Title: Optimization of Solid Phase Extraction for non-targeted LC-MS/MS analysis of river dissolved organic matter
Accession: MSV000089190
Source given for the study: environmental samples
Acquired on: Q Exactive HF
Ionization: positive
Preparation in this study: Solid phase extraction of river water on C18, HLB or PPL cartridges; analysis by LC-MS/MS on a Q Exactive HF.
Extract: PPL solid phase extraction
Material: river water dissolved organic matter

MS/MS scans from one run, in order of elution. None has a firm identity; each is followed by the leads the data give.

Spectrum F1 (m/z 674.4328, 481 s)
59.0498	999	C3H7O+
131.0704	662	C6H11O3+
103.0755	147	C5H11O2+
103.0391	87	C4H7O3+
74.0967	83
89.0600	75	C4H9O2+
117.0908	56	C6H13O2+
134.0939	43
101.0597	37
141.0916	35
109.1010	31
395.0522	31
191.1954	30
90.0128	28
57.0340	28
279.8548	27
114.0545	27
Call: Ion C31H64NO14+, likely [M+NH4]+ of C31H60O14; structure open.
Chance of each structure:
9% CC(C)(C)OC(=O)CCOCCOCCOCCOCCOCCOCCOCCOCCOCCOCC(=O)OC(C)(C)C as [M+NH4]+
4% COCCOCCOCCOCCOCCOCCOCCOCCOCCOCCOCCOCCN(C)C(=O)OC(C)(C)C as [M+H]+
87% none of these

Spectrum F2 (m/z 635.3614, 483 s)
635.3622	999	precursor
563.3397	766	C26H52NaO11+ (loss of C3H4O2)
505.3346	501	C24H50NaO9+
577.3524	97
389.2084	39
113.1549	33
276.0396	33
149.9213	32
Call: Tentative composition C29H56NaO13+.
Chance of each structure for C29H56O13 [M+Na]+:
40% CCCCCCCC(=O)OCCOCCOCCOCCOCCOCCOCCOCCOCCOCCC(=O)O
10% CCCCC(CC)C(=O)OCCOCCOCCOCCOCCOCCOCCOCCOCCOCCC(=O)O
7% CCCCCCCCC(=O)OCCOCCOCCOCCOCCOCCOCCOCCOCCOCC(=O)O
3% C=CC(=O)OCCOCCOCCOCCOCCOCCOCCOCCOCCOCCOCCOCCCC
40% none of these

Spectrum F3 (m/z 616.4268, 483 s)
59.0499	999	C3H7O+
117.0912	216	C6H13O2+
117.0549	141	C5H9O3+
57.0342	87	C3H5O+
74.0971	42
175.1327	35
115.0756	31
101.0963	26
99.0810	23
175.0971	17
525.1310	16
95.0848	15
59.9601	14
456.8616	14
146.1265	14
151.0954	14
431.4612	13
Call: Ion C29H62NO12+, likely [M+NH4]+ of C29H58O12; structure open.
Chance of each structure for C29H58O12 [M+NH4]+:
14% CC(O)COC(C)COC(C)COC(C)COC(C)COC(C)COC(C)COC(C)COC(C)COCC(=O)O (in silico)
4% CC(CO)OCC(C)OCC(C)OCC(C)OCC(C)OCC(C)OCC(C)OCC(C)OCC(C)OCC(=O)O (in silico)
82% none of these

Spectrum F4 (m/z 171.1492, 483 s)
89.0714	999	C3H9N2O+ (loss of C6H10)
72.0450	919	C3H6NO+ (loss of C6H13N)
171.1493	808	precursor
83.0861	235	C6H11+ (loss of C3H8N2O)
55.0550	147	C4H7+
156.0934	107
143.0856	96
148.9772	60
130.9669	31
128.0625	27
69.0705	26
107.9508	24
129.0696	19
57.0704	17
125.0965	17
89.9202	16
110.8464	16
Call: Ion C9H19N2O+, likely [M+H]+ of C9H18N2O; structure open.
Chance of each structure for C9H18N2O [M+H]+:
23% 3-Cyclohexyl-1,1-dimethylurea, CN(C)C(=O)NC1CCCCC1
77% none of these

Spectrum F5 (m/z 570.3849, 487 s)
59.0498	999	C3H7O+
131.0703	599	C6H11O3+
103.0757	169	C5H11O2+
115.0754	88	C6H11O2+
74.0971	72
117.0909	54	C6H13O2+
57.0342	34
85.0651	27
97.0652	22
69.0707	20
175.1314	15
66.0669	14
221.1524	14
Call: Tentative composition C27H56NO11+.

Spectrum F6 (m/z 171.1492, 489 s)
89.0714	999	C3H9N2O+ (loss of C6H10)
72.0450	876	C3H6NO+ (loss of C6H13N)
171.1492	833	precursor
83.0860	276	C6H11+ (loss of C3H8N2O)
148.9772	101
55.0549	99	C4H7+
143.0855	71
156.0934	63
69.0704	30
129.0700	28
107.9508	20
128.0616	17
54.0355	16
168.8860	15
Call: Ion C9H19N2O+, likely [M+H]+ of C9H18N2O; structure open.
Chance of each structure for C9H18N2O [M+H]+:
24% 3-Cyclohexyl-1,1-dimethylurea, CN(C)C(=O)NC1CCCCC1
76% none of these

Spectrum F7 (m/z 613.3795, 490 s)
59.0499	999	C3H7O+
73.0290	780	C3H5O2+
131.0705	651	C6H11O3+
103.0755	163	C5H11O2+
74.0969	114
303.3218	106
113.0597	101	C6H9O2+
117.0909	80	C6H13O2+
57.0341	54	C3H5O+
96.8612	53
401.9286	51
Call: Tentative composition C29H57O13+.

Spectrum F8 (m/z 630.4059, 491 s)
59.0498	999	C3H7O+
131.0704	819	C6H11O3+
73.0290	453	C3H5O2+
103.0757	167	C5H11O2+
113.0601	73	C6H9O2+
117.0914	67	C6H13O2+
57.0341	49	C3H5O+
117.0549	42	C5H9O3+
189.1119	30
85.0654	25
55.0186	21
89.0600	19
74.0970	17
115.0757	14
175.1329	13
99.0811	12
87.0442	12
303.3452	12
100.0760	12
101.0965	10
Call: Ion C29H60NO13+, likely [M+NH4]+ of C29H56O13; structure open.

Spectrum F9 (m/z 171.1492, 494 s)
89.0714	999	C3H9N2O+ (loss of C6H10)
72.0450	912	C3H6NO+ (loss of C6H13N)
171.1493	825	precursor
143.0855	472
83.0861	259	C6H11+ (loss of C3H8N2O)
128.0622	178
55.0549	108	C4H7+
156.0935	96
148.9770	62
115.0544	40
153.0703	24
69.0706	24
57.0705	22
155.0612	21
89.9405	20
130.9663	19
129.0706	18
Call: Tentatively 3-Cyclohexyl-1,1-dimethylurea, CN(C)C(=O)NC1CCCCC1 (C9H18N2O, [M+H]+).
Chance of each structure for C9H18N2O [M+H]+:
54% 3-Cyclohexyl-1,1-dimethylurea, CN(C)C(=O)NC1CCCCC1
46% none of these

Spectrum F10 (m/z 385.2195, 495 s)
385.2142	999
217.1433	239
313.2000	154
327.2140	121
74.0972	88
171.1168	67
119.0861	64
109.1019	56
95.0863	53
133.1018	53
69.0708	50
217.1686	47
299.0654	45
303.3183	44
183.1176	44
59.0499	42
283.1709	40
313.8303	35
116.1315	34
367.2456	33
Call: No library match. No confident formula. By mass alone: 171.1168 C13H15+, 133.1018 C10H13+, 119.0861 C9H11+.

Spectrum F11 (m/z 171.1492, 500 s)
89.0714	999	C3H9N2O+ (loss of C6H10)
72.0450	973	C3H6NO+ (loss of C6H13N)
171.1492	850	precursor
83.0861	266	C6H11+ (loss of C3H8N2O)
55.0549	114	C4H7+
156.0937	101
143.0854	96
148.9768	61
69.0705	40	C5H9+
128.0624	30
129.0696	30
130.9667	28
125.0970	17
Call: Ion C9H19N2O+, likely [M+H]+ of C9H18N2O; structure open.
Chance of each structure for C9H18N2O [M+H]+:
24% 3-Cyclohexyl-1,1-dimethylurea, CN(C)C(=O)NC1CCCCC1
76% none of these

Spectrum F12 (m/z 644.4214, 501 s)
59.0499	999	C3H7O+
131.0704	653	C6H11O3+
103.0758	127	C5H11O2+
87.0447	92	C4H7O2+
117.0912	87	C6H13O2+
101.0601	76	C5H9O2+
217.1473	61
89.0601	40	C4H9O2+
74.0969	34
57.0341	32
133.0861	26
85.0654	24
115.0751	22
217.1733	19
99.0811	17
175.1329	16
189.1117	15
303.3422	14
55.0550	14
57.0706	14
71.0860	12
95.0859	12
Call: Ion C30H62NO13+, likely [M+NH4]+ of C30H58O13; structure open.

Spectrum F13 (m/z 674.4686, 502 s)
59.0498	999	C3H7O+
131.0704	299	C6H11O3+
117.0549	241	C5H9O3+
117.0914	100	C6H13O2+
57.0343	77	C3H5O+
73.0654	75	C4H9O+
103.0754	69	C5H11O2+
55.0550	38
74.0970	30
175.0967	28
175.1329	28
90.8793	21
115.0757	21
101.0964	20
99.0808	19
133.0861	18
87.0441	18
89.0601	16
109.0089	16
131.1072	16
90.0130	15
231.1049	14
Call: Tentative composition C32H68NO13+.
Chance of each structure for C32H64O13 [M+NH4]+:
13% CC(O)COC(C)COC(C)COC(C)COC(C)COC(C)COC(C)COC(C)COC(C)COC(C)COCC(=O)O (in silico)
87% none of these

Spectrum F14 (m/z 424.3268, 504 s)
57.0342	999	C3H5O+
59.0498	331	C3H7O+
74.0970	316
217.0753	235
157.1223	197	C9H17O2+
99.0808	180	C6H11O+
115.0755	85	C6H11O2+
81.0702	76	C6H9+
303.3238	56
117.0912	51	C6H13O2+
57.0706	48	C4H9+
239.1995	33
69.0707	30
133.1018	30
218.2678	29
381.7610	29
174.0619	29
337.0396	29
101.9893	26
Call: Tentative composition C21H46NO7+.

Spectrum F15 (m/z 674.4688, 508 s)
59.0498	999	C3H7O+
117.0549	358	C5H9O3+
131.0704	201	C6H11O3+
117.0915	80	C6H13O2+
103.0758	62	C5H11O2+
57.0341	38
221.1780	38
73.0652	32
74.0970	25
89.0600	19
175.1329	17
87.0444	15
175.0952	14
55.0548	13
328.2198	12
629.1248	11
585.3701	11
85.0652	11
81.0700	11
99.0808	10
Call: Tentative composition C32H68NO13+.
Chance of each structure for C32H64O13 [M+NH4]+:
13% CC(O)COC(C)COC(C)COC(C)COC(C)COC(C)COC(C)COC(C)COC(C)COC(C)COCC(=O)O (in silico)
87% none of these
